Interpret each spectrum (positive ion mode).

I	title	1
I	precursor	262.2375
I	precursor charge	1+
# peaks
262.2377(1.00) C14H32NO3+ (precursor)
244.1526(0.04)
244.1199(0.05)
219.1638(0.04)
214.2164(0.30) C13H28NO+
147.9825(0.04)
137.9173(0.04)
122.0815(0.04) C4H12NO3+
102.1077(0.04)
100.0119(0.04)
90.9772(0.11)
88.0762(0.08) C4H10NO+
80.9485(0.08)
74.0606(0.05) C3H8NO+
58.0658(0.04) C3H8N+
$$$$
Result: Composition C14H32NO3+; not identified further. Likely class: Organonitrogen compounds. A better scan would help confirm this. (p = 0.93). RT 3.8 min.
Possible structures for C14H32NO3 [M]+ (probability): CCCCCCCCCC[N+](O)(CCO)CCO (in silico): 0.12; something else: 0.88

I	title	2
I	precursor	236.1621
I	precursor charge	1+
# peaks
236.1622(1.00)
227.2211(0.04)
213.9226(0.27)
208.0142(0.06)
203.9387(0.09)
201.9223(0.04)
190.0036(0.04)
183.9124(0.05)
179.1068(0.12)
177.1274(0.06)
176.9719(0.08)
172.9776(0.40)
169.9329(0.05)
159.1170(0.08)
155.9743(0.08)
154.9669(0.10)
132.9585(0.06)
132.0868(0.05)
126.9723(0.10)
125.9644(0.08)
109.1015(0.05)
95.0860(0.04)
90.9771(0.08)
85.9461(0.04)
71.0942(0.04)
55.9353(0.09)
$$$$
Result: Composition C12H23NNaO2+; not identified further. Another ion of the same compound would help confirm this. RT 3.8 min.

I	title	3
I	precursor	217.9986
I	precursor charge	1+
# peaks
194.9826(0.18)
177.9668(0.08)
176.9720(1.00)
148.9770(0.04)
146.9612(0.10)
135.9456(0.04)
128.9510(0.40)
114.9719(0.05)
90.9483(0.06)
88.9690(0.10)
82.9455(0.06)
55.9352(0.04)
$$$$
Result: Reads as inorganic or metal-containing ion. (p = 0.80). RT 3.8 min.

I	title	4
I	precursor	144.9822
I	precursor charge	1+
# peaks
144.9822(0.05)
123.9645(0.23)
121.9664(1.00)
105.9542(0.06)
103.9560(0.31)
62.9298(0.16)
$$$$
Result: Reads as inorganic or metal-containing ion. (p = 0.80). RT 3.9 min.

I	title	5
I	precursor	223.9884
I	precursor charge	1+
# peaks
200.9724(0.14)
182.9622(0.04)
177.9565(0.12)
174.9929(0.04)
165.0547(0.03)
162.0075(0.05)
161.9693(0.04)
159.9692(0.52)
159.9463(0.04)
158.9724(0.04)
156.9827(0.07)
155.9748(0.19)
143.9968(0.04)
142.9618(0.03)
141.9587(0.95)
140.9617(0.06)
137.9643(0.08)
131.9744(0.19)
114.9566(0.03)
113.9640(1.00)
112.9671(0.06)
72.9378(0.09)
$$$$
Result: Reads as inorganic or metal-containing ion. (p = 0.80). RT 3.9 min.

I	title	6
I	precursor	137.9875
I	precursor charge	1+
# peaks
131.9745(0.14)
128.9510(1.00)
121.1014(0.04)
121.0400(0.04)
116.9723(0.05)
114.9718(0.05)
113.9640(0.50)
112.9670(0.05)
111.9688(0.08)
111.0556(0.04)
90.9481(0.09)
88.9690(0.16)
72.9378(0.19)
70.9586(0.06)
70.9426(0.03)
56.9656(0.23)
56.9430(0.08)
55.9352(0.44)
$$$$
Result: Reads as inorganic or metal-containing ion. (p = 0.80). RT 3.9 min.

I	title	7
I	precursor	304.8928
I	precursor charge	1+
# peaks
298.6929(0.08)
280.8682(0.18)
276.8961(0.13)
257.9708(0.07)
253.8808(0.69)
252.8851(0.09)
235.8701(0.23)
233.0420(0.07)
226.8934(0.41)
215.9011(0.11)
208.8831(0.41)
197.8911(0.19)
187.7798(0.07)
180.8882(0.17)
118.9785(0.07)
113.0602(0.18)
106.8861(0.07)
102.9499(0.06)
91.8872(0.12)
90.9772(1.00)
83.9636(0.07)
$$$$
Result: Reads as inorganic or metal-containing ion. (p = 0.80). RT 3.9 min.

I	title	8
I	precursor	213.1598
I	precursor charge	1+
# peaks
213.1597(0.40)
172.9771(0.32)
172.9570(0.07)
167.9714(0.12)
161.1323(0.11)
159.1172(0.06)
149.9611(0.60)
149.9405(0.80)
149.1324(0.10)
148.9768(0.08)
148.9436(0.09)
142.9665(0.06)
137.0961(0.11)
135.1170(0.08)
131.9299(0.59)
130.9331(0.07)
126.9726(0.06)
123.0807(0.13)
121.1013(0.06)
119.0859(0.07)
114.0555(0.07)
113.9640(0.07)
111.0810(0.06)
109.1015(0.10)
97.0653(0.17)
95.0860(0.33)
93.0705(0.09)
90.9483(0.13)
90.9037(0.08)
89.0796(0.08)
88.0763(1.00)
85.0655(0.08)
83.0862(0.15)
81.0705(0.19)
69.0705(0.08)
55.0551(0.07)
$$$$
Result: Ion C11H21N2O2+, likely [M+H]+ of C11H20N2O2; structure open. RT 3.9 min.

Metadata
MS platform: Q Exactive
Study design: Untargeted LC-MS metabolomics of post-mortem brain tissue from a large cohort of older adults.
Run details: run type: blank
Dataset: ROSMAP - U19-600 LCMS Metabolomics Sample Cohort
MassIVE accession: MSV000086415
